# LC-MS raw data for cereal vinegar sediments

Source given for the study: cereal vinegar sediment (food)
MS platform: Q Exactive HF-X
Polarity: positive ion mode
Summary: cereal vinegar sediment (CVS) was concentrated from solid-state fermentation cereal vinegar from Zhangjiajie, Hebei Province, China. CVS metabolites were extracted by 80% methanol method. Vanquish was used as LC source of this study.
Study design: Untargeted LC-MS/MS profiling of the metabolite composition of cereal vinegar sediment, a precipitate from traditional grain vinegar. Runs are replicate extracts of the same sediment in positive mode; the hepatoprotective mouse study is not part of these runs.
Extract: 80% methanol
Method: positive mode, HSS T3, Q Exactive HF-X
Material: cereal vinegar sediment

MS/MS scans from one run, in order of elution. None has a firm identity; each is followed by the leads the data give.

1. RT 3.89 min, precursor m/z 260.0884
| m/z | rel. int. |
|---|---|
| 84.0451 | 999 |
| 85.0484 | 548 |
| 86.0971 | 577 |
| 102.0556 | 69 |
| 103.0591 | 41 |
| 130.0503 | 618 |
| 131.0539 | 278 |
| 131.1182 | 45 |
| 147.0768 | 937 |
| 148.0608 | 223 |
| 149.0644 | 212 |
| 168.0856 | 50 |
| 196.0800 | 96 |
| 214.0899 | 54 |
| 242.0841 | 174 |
Small ions: 147.0768 C5H11N2O3+, 130.0503 C5H8NO3+, 102.0556 C4H8NO2+, 86.0971 C5H12N+, 84.0451 C4H6NO+. Often a marker: 86.0971 (leucine or isoleucine immonium), 84.0451 (glutamate or glutamine fragment); isomers are possible. Formula: undetermined. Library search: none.

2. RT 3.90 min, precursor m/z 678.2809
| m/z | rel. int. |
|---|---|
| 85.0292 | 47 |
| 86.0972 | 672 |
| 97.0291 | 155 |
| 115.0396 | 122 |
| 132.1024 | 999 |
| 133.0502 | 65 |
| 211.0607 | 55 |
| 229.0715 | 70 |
Candidate ion formulas, none certain: C26H48NO19+ (97% of fragment height). Assuming C26H48NO19+: main product ions: 229.0715 C10H13O6+, 211.0607 C10H11O5+, 133.0502 C5H9O4+, 132.1024 C6H14NO2+, 115.0396 C5H7O3+, 97.0291 C5H5O2+, 86.0972 C5H12N+, 85.0292 C4H5O2+. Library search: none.

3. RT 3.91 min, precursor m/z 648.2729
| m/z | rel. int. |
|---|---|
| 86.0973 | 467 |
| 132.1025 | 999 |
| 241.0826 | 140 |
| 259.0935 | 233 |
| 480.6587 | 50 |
Small ions: 132.1025 C6H14NO2+, 86.0973 C5H12N+. Often a marker: 86.0973 (leucine or isoleucine immonium); isomers are possible. Formula: undetermined. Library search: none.

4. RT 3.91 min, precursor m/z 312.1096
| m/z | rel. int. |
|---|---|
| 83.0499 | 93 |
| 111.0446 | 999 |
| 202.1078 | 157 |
Small ions: 111.0446 C6H7O2+, 83.0499 C5H7O+. Formula: undetermined. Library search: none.

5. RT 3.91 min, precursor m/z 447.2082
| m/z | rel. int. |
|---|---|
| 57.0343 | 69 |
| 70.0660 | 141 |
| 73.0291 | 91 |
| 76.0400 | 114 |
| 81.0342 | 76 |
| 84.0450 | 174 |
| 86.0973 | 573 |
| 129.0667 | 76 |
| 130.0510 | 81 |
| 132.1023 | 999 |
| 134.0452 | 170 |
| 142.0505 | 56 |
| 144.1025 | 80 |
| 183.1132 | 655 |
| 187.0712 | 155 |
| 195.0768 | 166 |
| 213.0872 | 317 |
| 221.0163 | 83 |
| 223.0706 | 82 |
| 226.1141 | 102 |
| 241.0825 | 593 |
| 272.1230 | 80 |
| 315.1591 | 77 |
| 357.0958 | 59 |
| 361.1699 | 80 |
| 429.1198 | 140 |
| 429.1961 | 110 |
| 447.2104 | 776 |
Small ions: 144.1025 C7H14NO2+, 142.0505 C6H8NO3+, 132.1023 C6H14NO2+, 130.0510 C5H8NO3+, 129.0667 C5H9N2O2+, 86.0973 C5H12N+, 84.0450 C4H6NO+, 81.0342 C5H5O+, 76.0400 C2H6NO2+, 73.0291 C3H5O2+, 70.0660 C4H8N+, 57.0343 C3H5O+. Often a marker: 86.0973 (leucine or isoleucine immonium), 84.0450 (glutamate or glutamine fragment); isomers are possible. Formula: undetermined. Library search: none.

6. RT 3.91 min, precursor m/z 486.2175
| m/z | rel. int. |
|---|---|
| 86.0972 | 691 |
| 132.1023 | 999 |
Small ions: 132.1023 C6H14NO2+, 86.0972 C5H12N+. Often a marker: 86.0972 (leucine or isoleucine immonium); isomers are possible. Candidate ion formulas, none certain: C19H36NO13+ (74% of fragment height). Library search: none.

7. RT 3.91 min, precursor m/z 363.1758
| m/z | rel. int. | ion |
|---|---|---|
| 72.0815 | 122 | C4H10N+ |
| 73.0291 | 204 | C3H5O2+ |
| 81.0341 | 88 | C5H5O+ |
| 84.0450 | 133 | C4H6NO+ |
| 85.0291 | 139 | C4H5O2+ |
| 86.0972 | 639 | C5H12N+ |
| 90.0558 | 281 | C3H8NO2+ |
| 97.0291 | 192 | C5H5O2+ |
| 126.0552 | 157 | C6H8NO2+ |
| 130.0866 | 237 | C6H12NO2+ |
| 132.1024 | 999 | C6H14NO2+ |
| 155.0822 | 179 | C7H11N2O2+ |
| 183.1130 | 125 | C9H15N2O2+ (loss of C6H12O6) |
| 192.0657 | 129 | C10H10NO3+ (loss of C5H17NO5) |
| 197.0923 | 193 | C9H13N2O3+ (loss of C6H14O5) |
| 201.0879 | 783 | C8H13N2O4+ (loss of C7H14O4) |
| 201.1223 | 195 |  |
| 213.1239 | 98 | C10H17N2O3+ (loss of C5H10O5) |
| 225.0875 | 158 |  |
| 243.0983 | 105 | C10H15N2O5+ (loss of C5H12O3) |
| 265.0091 | 235 |  |
| 273.1147 | 105 |  |
| 279.0983 | 94 | C13H15N2O5+ (loss of C2H12O3) |
| 283.0196 | 233 |  |
| 344.9759 | 146 |  |
| 345.1717 | 143 |  |
| 346.1514 | 159 | C15H24NO8+ (loss of NH3) |
| 363.1706 | 146 |  |
Ion formula probably C15H27N2O8+.

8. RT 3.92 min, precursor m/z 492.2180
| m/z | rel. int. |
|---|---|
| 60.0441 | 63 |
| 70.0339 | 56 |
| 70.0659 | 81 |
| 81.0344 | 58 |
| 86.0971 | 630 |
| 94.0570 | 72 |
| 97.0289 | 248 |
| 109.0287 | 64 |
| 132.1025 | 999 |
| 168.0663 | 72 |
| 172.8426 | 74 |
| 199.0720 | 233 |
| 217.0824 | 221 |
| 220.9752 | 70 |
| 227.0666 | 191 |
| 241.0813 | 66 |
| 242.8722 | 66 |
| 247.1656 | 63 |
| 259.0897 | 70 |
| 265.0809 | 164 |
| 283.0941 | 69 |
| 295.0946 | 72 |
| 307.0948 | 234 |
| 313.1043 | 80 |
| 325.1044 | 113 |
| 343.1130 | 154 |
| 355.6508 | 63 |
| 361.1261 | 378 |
Small ions: 168.0663 C8H10NO3+, 132.1025 C6H14NO2+, 109.0287 C6H5O2+, 97.0289 C5H5O2+, 86.0971 C5H12N+, 81.0344 C5H5O+, 70.0659 C4H8N+, 60.0441 C2H6NO+. Often a marker: 86.0971 (leucine or isoleucine immonium); isomers are possible. Formula: undetermined. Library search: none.
